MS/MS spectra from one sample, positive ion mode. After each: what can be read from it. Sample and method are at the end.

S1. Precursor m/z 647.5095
95.0857,159 = C7H11+|109.1024,85 = C8H13+|123.1154,71 = C9H15+|133.1021,68 = C10H13+|137.1327,64 = C10H17+|161.1326,56 = C12H17+|187.1483,62 = C14H19+|195.1363,69 = C12H19O2+
209.1528,81 = C13H21O2+|223.1691,68 = C14H23O2+|243.2122,96 = C18H27+|261.2222,294 = C18H29O+|262.2217,54|279.2319,999 = C18H31O2+|280.2351,212|297.2422,248 = C18H33O3+
298.2451,55|335.2186,60 = C20H31O4+
Identity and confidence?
Tentative composition C36H71O9+. Confidence 0.57. RT 6.1 min.

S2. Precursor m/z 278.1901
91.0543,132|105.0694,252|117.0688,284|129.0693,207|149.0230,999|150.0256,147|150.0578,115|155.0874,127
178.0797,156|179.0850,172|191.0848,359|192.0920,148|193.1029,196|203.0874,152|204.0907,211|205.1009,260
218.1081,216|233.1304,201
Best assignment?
Composition C20H24N+; not identified further. RT 7.3 min.

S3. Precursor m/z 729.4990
103.0752,294 = C5H11O2+|117.0907,144 = C6H13O2+|131.0689,999 = C6H11O3+|132.0751,182|247.1561,96|335.2146,165|339.1963,102 = C22H27O3+|339.2479,153
340.2534,106|353.2674,136 = C21H37O4+|413.2623,97|431.2430,136|432.2483,102|449.2575,98|450.2596,105|467.2643,95
648.4297,96|727.4650,132
What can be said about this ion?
Tentative composition C36H73O14+. A better scan would help confirm this. Confidence 0.78. RT 6.3 min.
Possible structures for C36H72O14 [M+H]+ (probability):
CC(O)COC(C)COC(C)COC(C)COC(C)COC(C)COC(C)COC(C)COC(C)COC(C)COC(C)COCCC(=O)O 0.15
something else 0.85

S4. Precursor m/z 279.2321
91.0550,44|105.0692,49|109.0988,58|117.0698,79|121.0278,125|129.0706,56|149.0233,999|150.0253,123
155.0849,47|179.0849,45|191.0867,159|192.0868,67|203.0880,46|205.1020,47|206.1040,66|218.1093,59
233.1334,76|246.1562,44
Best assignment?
Tentative composition C18H31O2+. A better scan would help confirm this. Much of the strong signal is not assigned to this ion. RT 7.1 min.

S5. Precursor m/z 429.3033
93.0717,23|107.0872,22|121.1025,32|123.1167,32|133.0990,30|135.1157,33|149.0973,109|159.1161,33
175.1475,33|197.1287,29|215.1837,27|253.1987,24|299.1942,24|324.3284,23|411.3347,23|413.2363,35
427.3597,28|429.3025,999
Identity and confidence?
Tentative composition C27H41O4+. A better scan would help confirm this. RT 7.0 min.

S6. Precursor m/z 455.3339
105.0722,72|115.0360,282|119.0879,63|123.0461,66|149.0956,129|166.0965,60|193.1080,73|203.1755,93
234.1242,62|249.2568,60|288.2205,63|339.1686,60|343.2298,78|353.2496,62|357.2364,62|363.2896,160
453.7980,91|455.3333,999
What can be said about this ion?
Tentative composition C24H48NaO6+. A better scan would help confirm this. RT 7.3 min.

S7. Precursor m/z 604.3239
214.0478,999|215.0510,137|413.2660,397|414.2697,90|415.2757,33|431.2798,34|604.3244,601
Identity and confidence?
Tentative composition C34H47NNaO7+. Confidence 0.64. RT 6.2 min.
Possible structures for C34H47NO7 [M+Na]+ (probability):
CC(CCC(=O)O)C1CCC2C3C(O)CC4CC(OC(=O)CC5C(=O)Nc6ccccc65)CCC4(C)C3CC(O)C12C (in silico) 0.23
something else 0.77

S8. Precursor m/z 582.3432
146.0602,999 = C9H8NO+|147.0637,95|174.0553,526 = C10H8NO2+|175.0582,74|192.0659,572 = C10H10NO3+|193.0699,69|227.1430,37|245.1544,52 = C16H21O2+
254.2022,31|355.2625,568 = C24H35O2+|356.2660,158
What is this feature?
Ion C34H48NO7+, likely [M+H]+ of C34H47NO7; structure open. A better scan would help confirm this. Confidence 0.91. RT 6.2 min.
Possible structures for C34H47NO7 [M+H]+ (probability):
CC(CCC(=O)O)C1CCC2C3C(O)CC4CC(OC(=O)CC5C(=O)Nc6ccccc65)CCC4(C)C3CC(O)C12C (in silico) 0.15
something else 0.85

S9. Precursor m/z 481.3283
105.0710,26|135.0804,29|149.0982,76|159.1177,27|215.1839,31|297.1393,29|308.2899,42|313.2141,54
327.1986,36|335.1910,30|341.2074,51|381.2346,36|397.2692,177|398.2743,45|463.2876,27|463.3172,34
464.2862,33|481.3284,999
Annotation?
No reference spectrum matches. No formula scored well. Neutral losses: H2O to 463.3172. Small ions: 159.1177 C12H15+. RT 6.6 min.

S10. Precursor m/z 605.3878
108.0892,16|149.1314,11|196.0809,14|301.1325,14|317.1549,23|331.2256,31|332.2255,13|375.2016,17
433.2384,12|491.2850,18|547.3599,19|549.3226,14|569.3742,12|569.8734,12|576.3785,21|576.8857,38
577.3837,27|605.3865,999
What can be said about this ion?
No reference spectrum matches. No formula scored well. Neutral losses: C4H8 to 549.3226. RT 7.7 min.

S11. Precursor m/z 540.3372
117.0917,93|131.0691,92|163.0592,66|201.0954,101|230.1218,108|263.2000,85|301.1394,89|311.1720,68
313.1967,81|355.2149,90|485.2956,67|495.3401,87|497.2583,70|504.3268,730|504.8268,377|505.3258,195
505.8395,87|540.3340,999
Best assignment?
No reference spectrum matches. No formula scored well. Small ions: 117.0917 C6H13O2+. RT 7.0 min.

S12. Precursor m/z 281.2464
81.0699,196 = C6H9+|91.0537,202 = C7H7+|93.0697,316 = C7H9+|95.0855,999 = C7H11+|97.1003,284 = C7H13+|105.0679,399|107.0844,197 = C8H11+|109.1001,512 = C8H13+
119.0850,466 = C9H11+|121.1018,310 = C9H13+|125.0968,162 = C8H13O+|133.1003,357 = C10H13+|135.1154,300 = C10H15+|147.1155,389 = C11H15+|149.0246,183|149.1320,278 = C11H17+
161.1311,376|163.1492,240 = C12H19+
Best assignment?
Composition C18H33O2+; not identified further. A better scan would help confirm this. Confidence 0.97. RT 8.1 min.

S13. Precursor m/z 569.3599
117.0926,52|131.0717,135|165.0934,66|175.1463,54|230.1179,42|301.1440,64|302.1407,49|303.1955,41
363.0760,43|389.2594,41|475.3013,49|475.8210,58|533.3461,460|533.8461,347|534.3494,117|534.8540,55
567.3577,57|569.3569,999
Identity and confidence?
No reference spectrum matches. No formula scored well. RT 7.2 min.

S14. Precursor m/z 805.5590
357.2791,48 = C24H37O2+|413.2659,999|414.2693,298|415.2811,722|416.2845,144|433.2935,80
Annotation?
[M+Na]+ of C48H78O8; a weak lead is CC(CCC(=O)O)C1CCC2C3C(O)CC4CC(OC(=O)CCC(C)C5CCC6C7C(O)CC8CC(O)CCC8(C)C7CC(O)C56C)CCC4(C)C3CCC12C or something close to it. This ion alone may not settle the call. Confidence 0.51. RT 6.1 min.

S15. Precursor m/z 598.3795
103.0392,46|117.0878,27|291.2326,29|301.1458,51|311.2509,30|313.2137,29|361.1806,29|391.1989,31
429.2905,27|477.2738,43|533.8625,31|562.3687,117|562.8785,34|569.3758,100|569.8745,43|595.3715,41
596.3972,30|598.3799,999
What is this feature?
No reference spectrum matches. No formula scored well. Small ions: 103.0392 C4H7O3+. RT 7.4 min.

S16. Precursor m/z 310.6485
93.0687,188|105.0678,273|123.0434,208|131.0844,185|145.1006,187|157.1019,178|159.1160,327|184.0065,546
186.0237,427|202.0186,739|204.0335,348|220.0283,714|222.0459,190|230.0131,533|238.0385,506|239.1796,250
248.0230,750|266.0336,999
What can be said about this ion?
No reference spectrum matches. No formula scored well. RT 6.2 min.

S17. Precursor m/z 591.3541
91.0535,72 = C7H7+|116.0705,109 = C5H10NO2+|120.0832,59|130.0655,58 = C9H8N+|135.0804,60 = C9H11O+|188.1439,496 = C13H18N+|189.1488,133|222.1267,846 = C16H16N+
223.1303,104|229.1574,72 = C16H21O+|277.1022,63 = C22H13+|335.2110,999 = C22H27N2O+|336.2154,300|363.2047,374|364.2143,92|477.3017,59
503.3239,73|503.8208,57
What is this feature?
Tentative composition C34H47N4O5+. Confidence 0.63. RT 6.4 min.

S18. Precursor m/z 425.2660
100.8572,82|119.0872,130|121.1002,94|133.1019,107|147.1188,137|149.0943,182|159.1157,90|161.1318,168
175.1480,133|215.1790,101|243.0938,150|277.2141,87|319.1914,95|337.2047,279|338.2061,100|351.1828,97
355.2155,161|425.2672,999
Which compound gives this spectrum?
Tentative composition C25H38NaO4+. A better scan would help confirm this. RT 6.8 min.

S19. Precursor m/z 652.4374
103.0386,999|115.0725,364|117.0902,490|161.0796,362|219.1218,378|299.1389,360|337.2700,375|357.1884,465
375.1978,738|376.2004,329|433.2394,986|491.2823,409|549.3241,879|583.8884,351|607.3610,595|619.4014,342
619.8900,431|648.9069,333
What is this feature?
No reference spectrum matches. No formula scored well. Small ions: 103.0386 C4H7O3+. RT 8.2 min.

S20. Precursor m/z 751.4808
137.0604,14 = C8H9O2+|192.0655,5|237.1812,7 = C13H26NaO2+|275.1638,7|335.2149,8|351.2237,6|355.2624,5|359.2204,10
360.1956,6|369.2043,7|415.2853,6|439.2491,5|679.4590,86|680.4636,38|681.4647,17|692.1722,6
751.4805,999 = precursor
Which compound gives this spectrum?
Tentative composition C36H72NaO14+. This ion alone may not settle the call. Confidence 0.75. RT 6.2 min.

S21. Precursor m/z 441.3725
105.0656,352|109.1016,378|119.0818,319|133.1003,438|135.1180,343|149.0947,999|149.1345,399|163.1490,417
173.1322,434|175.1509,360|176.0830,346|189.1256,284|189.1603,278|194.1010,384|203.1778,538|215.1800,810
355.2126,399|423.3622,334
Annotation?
Composition C30H49O2+; not identified further. RT 7.4 min.

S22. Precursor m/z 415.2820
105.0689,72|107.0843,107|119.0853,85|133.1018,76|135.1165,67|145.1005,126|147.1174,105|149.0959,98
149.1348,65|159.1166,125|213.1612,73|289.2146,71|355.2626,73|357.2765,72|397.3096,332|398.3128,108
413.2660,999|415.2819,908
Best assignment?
Composition C24H40NaO4+; not identified further. A better scan would help confirm this. RT 6.1 min.

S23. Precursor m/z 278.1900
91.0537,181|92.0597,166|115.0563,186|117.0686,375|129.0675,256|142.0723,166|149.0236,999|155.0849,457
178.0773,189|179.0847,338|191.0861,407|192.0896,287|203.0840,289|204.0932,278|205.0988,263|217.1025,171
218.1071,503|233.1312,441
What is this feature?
Composition C20H24N+; not identified further. Much of the strong signal is not assigned to this ion. RT 7.3 min.

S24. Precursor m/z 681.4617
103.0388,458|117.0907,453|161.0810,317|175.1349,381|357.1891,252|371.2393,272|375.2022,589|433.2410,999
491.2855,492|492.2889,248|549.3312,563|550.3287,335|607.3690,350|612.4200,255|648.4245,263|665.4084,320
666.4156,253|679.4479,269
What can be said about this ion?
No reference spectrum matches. No formula scored well. Small ions: 103.0388 C4H7O3+. RT 8.4 min.

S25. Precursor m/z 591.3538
116.0718,138 = C5H10NO2+|123.1155,106 = C9H15+|133.1022,111 = C10H13+|188.1426,440 = C13H18N+|189.1461,156|222.1268,999 = C16H16N+|223.1281,178|229.1537,122 = C11H21N2O3+
335.2109,995 = C22H27N2O+|336.2144,332|337.2162,118|355.2617,160|363.2063,456 = C23H27N2O2+|364.2072,105|476.2883,270 = C29H38N3O3+|479.2270,102 = C26H31N4O5+
589.3679,126|591.3561,131 = precursor
What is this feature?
Tentative composition C34H47N4O5+. Confidence 0.63. RT 6.3 min.

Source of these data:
Species: Mus musculus
Instrument: maXis
Treatment stage: Post-treatment
Time: day after treatment: d18
Material: feces
Treatment: 6SL in drinking water
Method: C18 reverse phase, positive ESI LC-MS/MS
